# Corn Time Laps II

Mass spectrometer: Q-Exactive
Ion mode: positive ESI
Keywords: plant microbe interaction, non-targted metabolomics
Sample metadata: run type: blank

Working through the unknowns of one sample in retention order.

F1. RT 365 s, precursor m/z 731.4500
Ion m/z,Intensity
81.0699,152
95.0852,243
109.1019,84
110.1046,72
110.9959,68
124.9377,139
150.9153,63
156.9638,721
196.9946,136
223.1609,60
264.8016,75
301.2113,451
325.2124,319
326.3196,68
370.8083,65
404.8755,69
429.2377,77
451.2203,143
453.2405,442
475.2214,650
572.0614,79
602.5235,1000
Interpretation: Small ions: 109.1019 C8H13+, 95.0852 C7H11+, 81.0699 C6H9+.

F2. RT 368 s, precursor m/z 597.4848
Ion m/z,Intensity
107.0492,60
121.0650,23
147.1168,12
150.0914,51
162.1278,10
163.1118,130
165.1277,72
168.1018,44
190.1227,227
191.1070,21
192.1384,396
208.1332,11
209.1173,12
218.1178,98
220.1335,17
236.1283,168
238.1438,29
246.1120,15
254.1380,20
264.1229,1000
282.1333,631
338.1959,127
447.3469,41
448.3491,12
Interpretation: Tentative composition C34H65N2O6+. Another ion of the same compound would help confirm this. (p = 0.68)

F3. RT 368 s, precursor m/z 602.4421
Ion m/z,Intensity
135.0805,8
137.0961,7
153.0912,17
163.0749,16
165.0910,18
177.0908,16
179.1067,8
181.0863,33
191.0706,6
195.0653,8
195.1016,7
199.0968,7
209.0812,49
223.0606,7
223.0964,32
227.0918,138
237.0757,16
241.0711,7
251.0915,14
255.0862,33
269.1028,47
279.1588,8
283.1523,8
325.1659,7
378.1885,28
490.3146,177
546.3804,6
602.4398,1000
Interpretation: Tentative composition C34H61NNaO6+. This scan alone may not settle the call. (p = 0.71)

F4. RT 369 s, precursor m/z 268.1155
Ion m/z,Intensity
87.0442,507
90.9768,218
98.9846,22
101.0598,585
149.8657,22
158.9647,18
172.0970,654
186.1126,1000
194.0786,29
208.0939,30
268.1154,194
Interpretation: Likely formula C11H19NO5 ([M+Na]+, ion C11H19NNaO5+). Likely class: Carboxylic acids and derivatives. Another ion of the same compound would help confirm this. (p = 0.80)

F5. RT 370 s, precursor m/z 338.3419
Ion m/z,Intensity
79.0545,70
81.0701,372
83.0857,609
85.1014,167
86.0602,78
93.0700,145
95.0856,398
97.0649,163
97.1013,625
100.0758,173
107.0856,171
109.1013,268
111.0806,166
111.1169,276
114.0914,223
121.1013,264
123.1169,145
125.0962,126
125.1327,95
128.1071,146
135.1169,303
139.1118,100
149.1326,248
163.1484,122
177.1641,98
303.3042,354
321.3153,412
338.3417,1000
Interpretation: Precursor loses NH3 to 321.3153, H2O + NH3 to 303.3042. Fragment formulas: 321.3153 C22H41O+, 97.1013 C7H13+, 83.0857 C6H11+. Likely formula C22H43NO ([M+H]+, ion C22H44NO+). Likely class: Fatty Acyls. (p = 0.98)

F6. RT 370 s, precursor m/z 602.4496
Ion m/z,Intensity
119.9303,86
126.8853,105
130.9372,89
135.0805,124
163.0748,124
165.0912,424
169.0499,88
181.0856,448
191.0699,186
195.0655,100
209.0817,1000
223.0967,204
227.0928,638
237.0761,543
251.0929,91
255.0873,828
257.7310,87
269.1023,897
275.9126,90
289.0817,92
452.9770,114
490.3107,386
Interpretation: Small ions: 169.0499 C8H9O4+, 135.0805 C9H11O+.

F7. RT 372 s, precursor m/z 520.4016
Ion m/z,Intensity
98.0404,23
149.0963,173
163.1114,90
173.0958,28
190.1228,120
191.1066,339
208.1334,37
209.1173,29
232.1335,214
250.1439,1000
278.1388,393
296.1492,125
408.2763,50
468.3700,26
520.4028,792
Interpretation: Small ions: 149.0963 C10H13O+. Ranked ion formulas (unconfirmed): C31H54NO5+, score 0.76.

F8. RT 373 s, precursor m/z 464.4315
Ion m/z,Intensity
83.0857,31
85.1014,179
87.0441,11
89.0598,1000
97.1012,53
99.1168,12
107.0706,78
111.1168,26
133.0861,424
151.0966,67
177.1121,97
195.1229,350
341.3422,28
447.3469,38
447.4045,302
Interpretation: Precursor loses NH3 to 447.4045. [M+NH4]+ of C26H54O5; a weak lead is 2-[2-[2-(2-octadecoxyethoxy)ethoxy]ethoxy]ethanol, CCCCCCCCCCCCCCCCCCOCCOCCOCCOCCO or something close to it. Likely class: Organooxygen compounds. (p = 0.69).
Ranked candidates for C26H54O5 [M+NH4]+: 2-[2-[2-(2-octadecoxyethoxy)ethoxy]ethoxy]ethanol, CCCCCCCCCCCCCCCCCCOCCOCCOCCOCCO, p=69%; none of these, p=31%

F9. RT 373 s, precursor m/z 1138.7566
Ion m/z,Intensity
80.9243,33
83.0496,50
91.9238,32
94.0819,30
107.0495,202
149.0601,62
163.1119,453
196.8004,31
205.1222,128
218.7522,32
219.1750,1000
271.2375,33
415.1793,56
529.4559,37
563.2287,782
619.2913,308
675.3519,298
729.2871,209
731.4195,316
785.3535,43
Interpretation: Tentative composition C69H104NO12+. (p = 0.55)

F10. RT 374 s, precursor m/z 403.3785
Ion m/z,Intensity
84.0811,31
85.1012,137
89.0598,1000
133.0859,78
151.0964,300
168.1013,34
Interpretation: [M+H]+ of C24H50O4; a weak lead is 2-[2-(2-octadecoxyethoxy)ethoxy]ethanol, CCCCCCCCCCCCCCCCCCOCCOCCOCCO or something close to it. Likely class: Organooxygen compounds. (p = 0.59).
Ranked candidates for C24H50O4 [M+H]+: 2-[2-(2-octadecoxyethoxy)ethoxy]ethanol, CCCCCCCCCCCCCCCCCCOCCOCCOCCO, p=59%; CC(C)CCCCCCCCCCCCCCCOCCOCCOCCO (in silico), p=4%; none of these, p=37%

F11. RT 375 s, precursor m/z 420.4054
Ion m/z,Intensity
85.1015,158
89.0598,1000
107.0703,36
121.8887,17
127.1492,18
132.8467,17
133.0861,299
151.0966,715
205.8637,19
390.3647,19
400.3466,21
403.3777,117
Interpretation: Precursor loses NH3 to 403.3777. Assigned ions: 403.3777 C24H51O4+, 151.0966 C6H15O4+, 85.1015 C6H13+. [M+NH4]+ of C24H50O4; a weak lead is 2-[2-(2-octadecoxyethoxy)ethoxy]ethanol, CCCCCCCCCCCCCCCCCCOCCOCCOCCO or something close to it. Likely class: Organooxygen compounds. (p = 0.66).
Ranked candidates for C24H50O4 [M+NH4]+: 2-[2-(2-octadecoxyethoxy)ethoxy]ethanol, CCCCCCCCCCCCCCCCCCOCCOCCOCCO, p=66%; CC(C)CCCCCCCCCCCCCCCOCCOCCOCCO (in silico), p=3%; none of these, p=31%

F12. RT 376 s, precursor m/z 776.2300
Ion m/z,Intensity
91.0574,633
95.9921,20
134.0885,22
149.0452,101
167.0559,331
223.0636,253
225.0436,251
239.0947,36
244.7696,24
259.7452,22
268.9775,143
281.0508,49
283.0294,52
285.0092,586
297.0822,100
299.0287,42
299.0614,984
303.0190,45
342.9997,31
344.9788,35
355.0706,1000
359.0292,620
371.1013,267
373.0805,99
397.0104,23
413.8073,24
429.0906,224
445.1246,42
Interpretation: Reads as siloxane background ion. (p = 0.95)

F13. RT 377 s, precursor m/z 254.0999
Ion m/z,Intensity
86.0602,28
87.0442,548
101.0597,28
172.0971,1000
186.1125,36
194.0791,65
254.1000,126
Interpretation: Tentatively 2-[acetyl(2-acetyloxyethyl)amino]ethyl acetate, CC(=O)OCCN(CCOC(C)=O)C(C)=O (C10H17NO5, [M+Na]+). Likely class: Carboxylic acids and derivatives. (p = 0.65).
Ranked candidates for C10H17NO5 [M+Na]+: 2-[acetyl(2-acetyloxyethyl)amino]ethyl acetate, CC(=O)OCCN(CCOC(C)=O)C(C)=O, p=65%; none of these, p=35%

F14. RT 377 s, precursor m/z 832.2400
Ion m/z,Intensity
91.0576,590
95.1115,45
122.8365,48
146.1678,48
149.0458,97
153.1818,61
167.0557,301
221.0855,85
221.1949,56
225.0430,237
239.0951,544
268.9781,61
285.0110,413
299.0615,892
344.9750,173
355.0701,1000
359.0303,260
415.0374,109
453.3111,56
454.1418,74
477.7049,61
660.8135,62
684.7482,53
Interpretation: Reads as siloxane background ion. (p = 0.95)

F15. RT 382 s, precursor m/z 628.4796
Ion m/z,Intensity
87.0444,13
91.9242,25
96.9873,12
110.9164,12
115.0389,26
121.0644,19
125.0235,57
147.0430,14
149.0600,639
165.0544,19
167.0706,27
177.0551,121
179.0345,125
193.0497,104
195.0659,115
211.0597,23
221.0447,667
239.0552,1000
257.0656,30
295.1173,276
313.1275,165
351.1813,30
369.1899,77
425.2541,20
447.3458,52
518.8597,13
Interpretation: Tentative composition C35H66NO8+. (p = 0.64)

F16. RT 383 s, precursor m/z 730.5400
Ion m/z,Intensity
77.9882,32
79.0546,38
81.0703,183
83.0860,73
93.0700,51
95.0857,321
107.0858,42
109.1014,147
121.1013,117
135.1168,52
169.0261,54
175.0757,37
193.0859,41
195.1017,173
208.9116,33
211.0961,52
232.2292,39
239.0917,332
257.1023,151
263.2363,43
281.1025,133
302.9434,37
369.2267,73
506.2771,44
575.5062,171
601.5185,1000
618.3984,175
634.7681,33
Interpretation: Fragments: 601.5185 C39H69O4+, 239.0917 C12H15O5+. Tentative composition C40H77NO8P+. (p = 0.66)

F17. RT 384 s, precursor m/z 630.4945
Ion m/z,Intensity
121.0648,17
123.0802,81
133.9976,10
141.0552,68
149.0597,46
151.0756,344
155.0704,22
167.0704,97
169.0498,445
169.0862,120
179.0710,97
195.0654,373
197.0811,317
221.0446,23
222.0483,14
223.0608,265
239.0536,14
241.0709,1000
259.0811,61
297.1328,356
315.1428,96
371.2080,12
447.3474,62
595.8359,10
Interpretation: Likely formula C35H64O8 ([M+NH4]+, ion C35H68NO8+). (p = 0.82)

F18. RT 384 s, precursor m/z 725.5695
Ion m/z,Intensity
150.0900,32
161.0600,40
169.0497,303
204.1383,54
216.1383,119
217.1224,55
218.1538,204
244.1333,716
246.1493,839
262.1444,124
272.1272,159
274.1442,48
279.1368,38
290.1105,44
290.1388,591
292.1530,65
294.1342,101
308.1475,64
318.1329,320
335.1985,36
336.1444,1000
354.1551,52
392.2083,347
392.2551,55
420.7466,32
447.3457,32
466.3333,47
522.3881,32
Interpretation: Ranked ion formulas (unconfirmed): C41H77N2O8+, score 0.30.

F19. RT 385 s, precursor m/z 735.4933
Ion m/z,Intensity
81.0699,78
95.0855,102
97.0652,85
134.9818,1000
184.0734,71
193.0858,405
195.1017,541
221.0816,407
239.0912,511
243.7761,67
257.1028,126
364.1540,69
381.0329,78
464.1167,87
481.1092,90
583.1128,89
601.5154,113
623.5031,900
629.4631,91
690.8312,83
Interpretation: Peaks explained: 601.5154 C37H70NaO4+, 239.0912 C12H15O5+, 221.0816 C12H13O4+, 195.1017 C11H15O3+, 193.0858 C11H13O3+, 134.9818 CH5NaO4P+. Tentative composition C40H73NaO8P+. (p = 0.54).
Ranked candidates for C40H73O8P [M+Na]+: CCCCCC=CCC=CCCCCCCCC(=O)OC(COC(=O)CCCCCCCC=CCCCCCCCC)COP(=O)(O)OC, p=15%; CCC=CCC=CCC=CCCCCCCCCCC(=O)OC(COC(=O)CCCCCCCCCCCCCCC)COP(=O)(O)OC, p=6%; CCCCCC=CCC=CCC=CCCCCCCCCC(=O)OC(COC(=O)CCCCCCCCCCCCC)COP(=O)(O)OC, p=6%; none of these, p=73%
